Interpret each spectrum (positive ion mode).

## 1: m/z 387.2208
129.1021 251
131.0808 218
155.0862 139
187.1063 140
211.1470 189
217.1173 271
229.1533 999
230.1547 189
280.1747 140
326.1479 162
Best ion formula, uncertain: C17H31N4O6+. A better scan would help confirm this. Estimated probability 0.61. Retention 2.0 min.

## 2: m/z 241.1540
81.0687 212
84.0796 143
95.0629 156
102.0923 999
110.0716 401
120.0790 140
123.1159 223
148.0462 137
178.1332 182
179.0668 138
Small ions: 84.0796 C5H10N+. Candidate ion formulas, none certain: C12H21N2O3+ (74% of fragment height). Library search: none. Retention 2.1 min.

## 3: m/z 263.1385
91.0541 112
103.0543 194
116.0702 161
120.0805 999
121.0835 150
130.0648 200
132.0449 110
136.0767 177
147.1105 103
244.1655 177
Ion C14H19N2O3+, likely [M+H]+ of C14H18N2O3; structure open. Estimated probability 0.86. Retention 2.1 min.

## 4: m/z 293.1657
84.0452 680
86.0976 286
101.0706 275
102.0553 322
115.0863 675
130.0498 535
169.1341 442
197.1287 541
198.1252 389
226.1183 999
Small ions: 115.0863 C5H11N2O+, 102.0553 C4H8NO2+, 101.0706 C4H9N2O+, 86.0976 C5H12N+, 84.0452 C4H6NO+. Commonly read as 86.0976 (leucine or isoleucine immonium), 84.0452 (glutamate or glutamine fragment), though other structures fit. Formula: undetermined. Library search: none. Retention 2.8 min.

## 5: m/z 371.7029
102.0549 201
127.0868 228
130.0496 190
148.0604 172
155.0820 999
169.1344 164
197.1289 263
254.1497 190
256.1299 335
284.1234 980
Small ions: 102.0549 C4H8NO2+. Formula: undetermined. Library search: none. Retention 3.0 min.

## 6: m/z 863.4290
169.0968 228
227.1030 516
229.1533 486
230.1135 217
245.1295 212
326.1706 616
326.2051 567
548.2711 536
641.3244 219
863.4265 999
Ion C43H59N8O11+, likely [M+H]+ of C43H58N8O11; structure open. Estimated probability 0.71. Retention 4.0 min.

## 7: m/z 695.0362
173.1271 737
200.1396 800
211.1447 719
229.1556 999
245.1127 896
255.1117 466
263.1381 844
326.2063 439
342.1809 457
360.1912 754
Formula: undetermined. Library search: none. Retention 4.4 min.

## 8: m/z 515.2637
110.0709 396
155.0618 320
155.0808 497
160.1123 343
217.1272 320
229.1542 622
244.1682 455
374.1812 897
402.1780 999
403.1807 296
Formula: undetermined. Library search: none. Retention 4.8 min.

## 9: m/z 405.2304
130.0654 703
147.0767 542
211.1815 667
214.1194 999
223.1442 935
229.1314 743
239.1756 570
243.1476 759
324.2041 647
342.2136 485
Formula: undetermined. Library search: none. Retention 4.8 min.

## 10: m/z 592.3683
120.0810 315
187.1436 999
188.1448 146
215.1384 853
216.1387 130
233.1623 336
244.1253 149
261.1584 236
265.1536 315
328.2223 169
Ion C30H50N5O7+, likely [M+H]+ of C30H49N5O7; structure open. A better scan would help confirm this. Estimated probability 0.83. Retention 4.8 min.

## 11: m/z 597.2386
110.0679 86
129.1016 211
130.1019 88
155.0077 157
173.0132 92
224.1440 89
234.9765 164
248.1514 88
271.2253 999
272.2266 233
Formula: undetermined. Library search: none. Retention 5.2 min.

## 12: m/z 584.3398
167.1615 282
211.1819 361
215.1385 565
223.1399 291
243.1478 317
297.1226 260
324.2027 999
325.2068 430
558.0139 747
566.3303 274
Losses from the precursor: H2O to 566.3303. Formula: undetermined. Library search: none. Retention 5.3 min.

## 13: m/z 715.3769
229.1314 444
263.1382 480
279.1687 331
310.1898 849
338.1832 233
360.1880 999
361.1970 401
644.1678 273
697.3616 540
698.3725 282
Losses from the precursor: H2O to 697.3616. Formula: undetermined. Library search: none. Retention 5.3 min.

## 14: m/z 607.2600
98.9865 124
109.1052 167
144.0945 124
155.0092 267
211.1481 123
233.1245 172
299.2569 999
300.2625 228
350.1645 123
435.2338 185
Formula: undetermined. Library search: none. Retention 5.7 min.

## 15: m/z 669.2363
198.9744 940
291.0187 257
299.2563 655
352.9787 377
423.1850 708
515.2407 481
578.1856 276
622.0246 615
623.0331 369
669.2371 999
Candidate ion formulas, none certain: C26H41N2O18+ (84% of fragment height). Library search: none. Retention 5.7 min.

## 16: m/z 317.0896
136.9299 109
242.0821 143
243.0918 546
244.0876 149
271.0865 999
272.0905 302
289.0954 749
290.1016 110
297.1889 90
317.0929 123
Losses from the precursor: CO to 289.0954, CH2O2 to 271.0865, C2H2O3 to 243.0918. Ion C19H13N2O3+, likely [M+H]+ of C19H12N2O3; structure open. A better scan would help confirm this. Estimated probability 0.82. Retention 5.8 min.
Possible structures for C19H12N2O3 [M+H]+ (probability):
1-benzoyl-9H-pyrido[3,4-b]indole-3-carboxylic acid, O=C(O)c1cc2c([nH]c3ccccc32)c(C(=O)c2ccccc2)n1 (13%)
something else (87%)

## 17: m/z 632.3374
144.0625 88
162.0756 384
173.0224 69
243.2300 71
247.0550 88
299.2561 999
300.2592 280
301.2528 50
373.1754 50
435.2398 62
Ion C27H55NO13P+, likely [M+H]+ of C27H54NO13P; structure open. A better scan would help confirm this. Estimated probability 0.91. Retention 5.9 min.

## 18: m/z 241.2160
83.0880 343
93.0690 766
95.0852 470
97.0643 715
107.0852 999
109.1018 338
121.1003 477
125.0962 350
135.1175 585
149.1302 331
Peaks explained: 107.0852 C8H11+, 93.0690 C7H9+. Ion C15H29O2+, likely [M+H]+ of C15H28O2; structure open. Estimated probability 0.81. Retention 6.1 min.

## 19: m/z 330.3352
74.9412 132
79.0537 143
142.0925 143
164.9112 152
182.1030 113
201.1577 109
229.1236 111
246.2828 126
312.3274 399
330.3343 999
Losses from the precursor: H2O to 312.3274. Best ion formula, uncertain: C20H44NO2+. A better scan would help confirm this. Much of the strong signal is not assigned to this ion. Retention 6.7 min.

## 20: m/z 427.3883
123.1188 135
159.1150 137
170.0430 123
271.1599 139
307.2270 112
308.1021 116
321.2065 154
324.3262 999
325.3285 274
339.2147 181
Small ions: 123.1188 C9H15+. Candidate ion formulas, none certain: C25H51N2O3+ (31% of fragment height). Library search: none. Retention 7.3 min.

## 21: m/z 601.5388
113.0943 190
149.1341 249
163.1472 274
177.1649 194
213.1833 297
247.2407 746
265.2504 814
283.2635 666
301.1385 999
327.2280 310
Best ion formula, uncertain: C36H73O6+. Estimated probability 0.51. Retention 7.3 min.

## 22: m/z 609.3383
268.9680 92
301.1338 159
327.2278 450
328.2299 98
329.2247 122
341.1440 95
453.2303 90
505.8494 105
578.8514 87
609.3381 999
Formula: undetermined. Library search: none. Retention 7.6 min.

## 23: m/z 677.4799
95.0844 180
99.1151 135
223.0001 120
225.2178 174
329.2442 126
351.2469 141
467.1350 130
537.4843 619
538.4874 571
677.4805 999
Small ions: 99.1151 C7H15+. Formula: undetermined. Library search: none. Retention 8.0 min.

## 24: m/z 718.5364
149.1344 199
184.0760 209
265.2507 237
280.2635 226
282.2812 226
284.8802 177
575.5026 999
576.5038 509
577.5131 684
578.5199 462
Losses from the precursor: C2H8NO4P to 577.5131. Fragments: 575.5026 C37H67O4+, 265.2507 C18H33O+. Best ion formula, uncertain: C39H77NO8P+. Estimated probability 0.75. Retention 9.0 min.

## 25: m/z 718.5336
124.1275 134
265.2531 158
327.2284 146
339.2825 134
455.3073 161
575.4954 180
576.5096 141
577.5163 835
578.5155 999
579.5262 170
Losses from the precursor: C2H8NO4P to 577.5163. Peaks explained: 578.5155 C36H68NO4+, 265.2531 C18H33O+. Ion C39H77NO8P+, likely [M+H]+ of C39H76NO8P; structure open. Estimated probability 0.79. Retention 10.0 min.

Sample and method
Source given for the study: environmental samples
Instrument: maXis
Preparation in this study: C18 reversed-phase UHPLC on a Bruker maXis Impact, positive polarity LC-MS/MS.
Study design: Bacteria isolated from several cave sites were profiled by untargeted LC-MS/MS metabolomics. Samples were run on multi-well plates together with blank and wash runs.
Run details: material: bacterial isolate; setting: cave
Data set: Cave Bacteria Metabolic Profiling
MassIVE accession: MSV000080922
